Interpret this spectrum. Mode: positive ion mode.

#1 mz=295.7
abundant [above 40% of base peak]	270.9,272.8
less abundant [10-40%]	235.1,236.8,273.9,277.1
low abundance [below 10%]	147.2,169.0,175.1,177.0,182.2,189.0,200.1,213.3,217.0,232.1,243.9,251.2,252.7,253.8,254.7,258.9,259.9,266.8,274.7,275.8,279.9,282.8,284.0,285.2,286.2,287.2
Reads as inorganic or metal-containing ion. RT 1.5 min.

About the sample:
Organism: Okeania hirsuta
Study design: Extracts of the cyanobacterium Okeania hirsuta collected as several field samples were profiled by LC-MS/MS for GNPS molecular networking.
Data set: Cyanobacteria, Okeania hirsuta
